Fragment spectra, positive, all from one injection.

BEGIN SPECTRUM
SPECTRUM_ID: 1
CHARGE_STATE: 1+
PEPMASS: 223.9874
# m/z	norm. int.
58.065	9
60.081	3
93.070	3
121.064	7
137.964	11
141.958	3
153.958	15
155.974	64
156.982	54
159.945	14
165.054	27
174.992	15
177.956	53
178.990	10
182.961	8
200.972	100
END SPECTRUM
Reads as inorganic or metal-containing ion. tR 16.1 min.

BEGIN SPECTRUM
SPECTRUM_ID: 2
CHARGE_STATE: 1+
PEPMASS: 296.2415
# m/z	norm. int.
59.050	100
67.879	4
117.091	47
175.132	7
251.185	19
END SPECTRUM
Likely formula C14H30O5 ([M+NH4]+, ion C14H34NO5+). tR 16.1 min.
Candidates for C14H30O5 [M+NH4]+, with the chance of each: 27% CCOCC(C)OCC(C)OCC(C)OCC(C)O | 8% 2-[2-[2-(2-ethoxypropoxy)propoxy]propoxy]propan-1-ol, CCOC(C)COC(C)COC(C)COC(C)CO | 3% CCOCCCOCCCOCCCOCCCO (in silico) | 62% not listed
Annotated peaks: 251.185 C12H27O5+ | 117.091 C6H13O2+ | 59.050 C3H7O+

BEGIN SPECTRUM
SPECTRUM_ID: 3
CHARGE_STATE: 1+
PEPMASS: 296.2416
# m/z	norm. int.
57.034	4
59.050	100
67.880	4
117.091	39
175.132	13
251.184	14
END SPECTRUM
Likely formula C14H30O5 ([M+NH4]+, ion C14H34NO5+). tR 16.3 min.
Candidates for C14H30O5 [M+NH4]+, with the chance of each: 27% CCOCC(C)OCC(C)OCC(C)OCC(C)O | 8% 2-[2-[2-(2-ethoxypropoxy)propoxy]propoxy]propan-1-ol, CCOC(C)COC(C)COC(C)COC(C)CO | 3% CCOCCCOCCCOCCCOCCCO (in silico) | 62% not listed
Annotated peaks: 251.184 C12H27O5+ | 117.091 C6H13O2+ | 59.050 C3H7O+ | 57.034 C3H5O+

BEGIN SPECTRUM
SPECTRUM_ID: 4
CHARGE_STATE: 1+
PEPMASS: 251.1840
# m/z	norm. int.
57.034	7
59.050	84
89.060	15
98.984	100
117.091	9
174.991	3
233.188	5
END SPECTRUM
Ion formula C12H27O5+; adduct and structure open. Some main peaks are unassigned, so the spectrum may be mixed. tR 16.3 min.

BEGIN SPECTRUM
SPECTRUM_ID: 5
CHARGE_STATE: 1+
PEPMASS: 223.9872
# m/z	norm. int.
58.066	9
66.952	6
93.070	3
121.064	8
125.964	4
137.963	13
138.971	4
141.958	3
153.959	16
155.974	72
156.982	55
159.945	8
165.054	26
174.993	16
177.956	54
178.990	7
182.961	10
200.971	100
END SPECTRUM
Reads as inorganic or metal-containing ion. tR 16.4 min.

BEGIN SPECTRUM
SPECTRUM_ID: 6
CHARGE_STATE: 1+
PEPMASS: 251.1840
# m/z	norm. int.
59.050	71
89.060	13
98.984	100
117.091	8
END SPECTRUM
Ion formula C12H27O5+; adduct and structure open. Some main peaks are unassigned, so the spectrum may be mixed. tR 16.5 min.

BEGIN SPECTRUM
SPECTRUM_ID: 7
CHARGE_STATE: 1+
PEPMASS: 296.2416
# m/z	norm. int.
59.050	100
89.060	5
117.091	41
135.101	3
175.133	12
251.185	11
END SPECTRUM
Likely formula C14H30O5 ([M+NH4]+, ion C14H34NO5+). tR 16.6 min.
Candidates for C14H30O5 [M+NH4]+, with the chance of each: 27% CCOCC(C)OCC(C)OCC(C)OCC(C)O | 8% 2-[2-[2-(2-ethoxypropoxy)propoxy]propoxy]propan-1-ol, CCOC(C)COC(C)COC(C)COC(C)CO | 3% CCOCCCOCCCOCCCOCCCO (in silico) | 62% not listed
Annotated peaks: 251.185 C12H27O5+ | 117.091 C6H13O2+ | 89.060 C4H9O2+ | 59.050 C3H7O+

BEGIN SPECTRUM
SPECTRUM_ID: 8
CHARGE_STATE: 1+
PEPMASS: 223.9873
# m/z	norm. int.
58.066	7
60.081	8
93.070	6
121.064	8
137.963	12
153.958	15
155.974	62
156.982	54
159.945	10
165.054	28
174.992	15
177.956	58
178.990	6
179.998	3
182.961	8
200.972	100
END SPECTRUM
Reads as inorganic or metal-containing ion. tR 16.8 min.

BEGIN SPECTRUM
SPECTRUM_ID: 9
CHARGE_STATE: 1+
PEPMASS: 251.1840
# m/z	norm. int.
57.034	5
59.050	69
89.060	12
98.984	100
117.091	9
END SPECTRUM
Ion formula C12H27O5+; adduct and structure open. Some main peaks are unassigned, so the spectrum may be mixed. tR 16.8 min.

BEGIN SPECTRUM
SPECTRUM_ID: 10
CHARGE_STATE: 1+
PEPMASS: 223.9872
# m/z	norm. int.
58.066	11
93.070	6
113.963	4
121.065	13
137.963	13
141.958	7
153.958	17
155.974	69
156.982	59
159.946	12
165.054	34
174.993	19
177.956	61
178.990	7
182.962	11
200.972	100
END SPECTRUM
Reads as inorganic or metal-containing ion. tR 17.0 min.

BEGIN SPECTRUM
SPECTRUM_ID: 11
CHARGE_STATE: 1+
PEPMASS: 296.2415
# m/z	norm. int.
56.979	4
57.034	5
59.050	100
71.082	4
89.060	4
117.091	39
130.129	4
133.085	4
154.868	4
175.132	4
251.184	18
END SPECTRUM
Likely formula C14H30O5 ([M+NH4]+, ion C14H34NO5+). tR 17.0 min.
Candidates for C14H30O5 [M+NH4]+, with the chance of each: 27% CCOCC(C)OCC(C)OCC(C)OCC(C)O | 8% 2-[2-[2-(2-ethoxypropoxy)propoxy]propoxy]propan-1-ol, CCOC(C)COC(C)COC(C)COC(C)CO | 3% CCOCCCOCCCOCCCOCCCO (in silico) | 62% not listed
Annotated peaks: 251.184 C12H27O5+ | 133.085 C6H13O3+ | 117.091 C6H13O2+ | 89.060 C4H9O2+ | 59.050 C3H7O+ | 57.034 C3H5O+

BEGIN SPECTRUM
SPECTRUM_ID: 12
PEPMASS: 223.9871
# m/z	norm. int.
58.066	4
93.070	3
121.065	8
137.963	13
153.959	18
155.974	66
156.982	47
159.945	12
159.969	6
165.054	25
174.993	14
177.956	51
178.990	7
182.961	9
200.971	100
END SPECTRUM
Reads as inorganic or metal-containing ion. tR 17.3 min.

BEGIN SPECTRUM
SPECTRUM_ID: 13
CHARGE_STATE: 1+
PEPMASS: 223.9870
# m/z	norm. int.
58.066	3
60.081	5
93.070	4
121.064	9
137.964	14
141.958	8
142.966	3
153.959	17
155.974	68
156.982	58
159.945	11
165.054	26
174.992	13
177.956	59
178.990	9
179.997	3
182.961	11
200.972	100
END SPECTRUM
Reads as inorganic or metal-containing ion. tR 17.4 min.

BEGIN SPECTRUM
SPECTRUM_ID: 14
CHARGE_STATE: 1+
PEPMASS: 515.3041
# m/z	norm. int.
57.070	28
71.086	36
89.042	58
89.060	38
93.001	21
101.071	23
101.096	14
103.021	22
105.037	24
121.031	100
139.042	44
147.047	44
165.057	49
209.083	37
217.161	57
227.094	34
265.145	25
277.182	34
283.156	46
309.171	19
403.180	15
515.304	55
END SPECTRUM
Small ions: 101.071 C4H9N2O+, 89.060 C4H9O2+, 71.086 C5H11+, 57.070 C4H9+. No formula scored well. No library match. tR 17.8 min.

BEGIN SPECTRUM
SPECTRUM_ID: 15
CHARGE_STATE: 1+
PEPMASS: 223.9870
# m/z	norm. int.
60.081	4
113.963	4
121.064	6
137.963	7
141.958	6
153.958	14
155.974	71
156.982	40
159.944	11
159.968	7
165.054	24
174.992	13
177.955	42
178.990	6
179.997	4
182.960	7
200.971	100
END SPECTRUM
Reads as inorganic or metal-containing ion. tR 17.8 min.

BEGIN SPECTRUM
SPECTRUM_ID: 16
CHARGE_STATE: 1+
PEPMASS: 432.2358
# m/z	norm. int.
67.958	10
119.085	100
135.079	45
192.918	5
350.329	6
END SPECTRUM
Tentative composition C24H34NO6+. tR 17.9 min.
Annotated peaks: 135.079 C9H11O+ | 119.085 C9H11+

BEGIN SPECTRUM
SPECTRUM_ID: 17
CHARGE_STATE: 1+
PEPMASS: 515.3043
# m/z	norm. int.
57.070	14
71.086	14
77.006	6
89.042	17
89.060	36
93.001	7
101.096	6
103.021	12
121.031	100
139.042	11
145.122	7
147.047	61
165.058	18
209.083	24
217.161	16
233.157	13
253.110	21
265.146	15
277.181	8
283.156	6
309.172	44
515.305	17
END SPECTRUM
Small ions: 89.060 C4H9O2+, 71.086 C5H11+, 57.070 C4H9+. Ranked ion formulas (unconfirmed): C27H47O7S+, score 0.12. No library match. tR 18.0 min.

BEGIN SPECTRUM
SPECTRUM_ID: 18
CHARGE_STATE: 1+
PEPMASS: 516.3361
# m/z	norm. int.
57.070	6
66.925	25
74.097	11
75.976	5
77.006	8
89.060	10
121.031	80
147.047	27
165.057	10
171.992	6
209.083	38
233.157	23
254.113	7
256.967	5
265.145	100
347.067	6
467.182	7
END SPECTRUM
Small ions: 89.060 C4H9O2+, 74.097 C4H12N+, 57.070 C4H9+. No formula scored well. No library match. tR 18.1 min.

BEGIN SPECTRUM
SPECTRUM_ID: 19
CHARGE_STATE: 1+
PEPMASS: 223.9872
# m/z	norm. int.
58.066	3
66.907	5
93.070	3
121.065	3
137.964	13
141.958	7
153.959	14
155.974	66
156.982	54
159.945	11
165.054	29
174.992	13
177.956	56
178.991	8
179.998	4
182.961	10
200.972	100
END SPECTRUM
Reads as inorganic or metal-containing ion. tR 18.2 min.

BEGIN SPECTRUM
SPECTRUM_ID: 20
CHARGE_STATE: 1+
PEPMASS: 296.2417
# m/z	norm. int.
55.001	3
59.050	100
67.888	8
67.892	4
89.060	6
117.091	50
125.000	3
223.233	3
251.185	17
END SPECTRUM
Likely formula C14H30O5 ([M+NH4]+, ion C14H34NO5+). tR 18.3 min.
Candidates for C14H30O5 [M+NH4]+, with the chance of each: 27% CCOCC(C)OCC(C)OCC(C)OCC(C)O | 8% 2-[2-[2-(2-ethoxypropoxy)propoxy]propoxy]propan-1-ol, CCOC(C)COC(C)COC(C)COC(C)CO | 3% CCOCCCOCCCOCCCOCCCO (in silico) | 62% not listed
Annotated peaks: 251.185 C12H27O5+ | 117.091 C6H13O2+ | 89.060 C4H9O2+ | 59.050 C3H7O+

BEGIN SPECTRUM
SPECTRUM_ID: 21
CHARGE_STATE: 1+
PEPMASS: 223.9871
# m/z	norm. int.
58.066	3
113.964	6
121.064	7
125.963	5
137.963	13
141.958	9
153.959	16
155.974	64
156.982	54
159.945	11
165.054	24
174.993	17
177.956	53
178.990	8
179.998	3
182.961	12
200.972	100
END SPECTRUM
Reads as inorganic or metal-containing ion. tR 18.5 min.

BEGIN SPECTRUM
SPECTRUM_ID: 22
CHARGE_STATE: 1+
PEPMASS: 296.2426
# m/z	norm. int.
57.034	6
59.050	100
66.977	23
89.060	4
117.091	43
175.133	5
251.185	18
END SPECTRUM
Likely formula C14H30O5 ([M+NH4]+, ion C14H34NO5+). tR 18.6 min.
Candidates for C14H30O5 [M+NH4]+, with the chance of each: 27% CCOCC(C)OCC(C)OCC(C)OCC(C)O | 8% 2-[2-[2-(2-ethoxypropoxy)propoxy]propoxy]propan-1-ol, CCOC(C)COC(C)COC(C)COC(C)CO | 3% CCOCCCOCCCOCCCOCCCO (in silico) | 62% not listed
Annotated peaks: 251.185 C12H27O5+ | 117.091 C6H13O2+ | 59.050 C3H7O+ | 57.034 C3H5O+

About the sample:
Source: Postechiella marina
MS platform: Q Exactive Plus
Preparation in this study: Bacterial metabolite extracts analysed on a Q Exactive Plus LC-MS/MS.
Setting: Wadden Sea isolate
Material: bacterial metabolite extract
Project: microbeMASST submission MPI Bremen
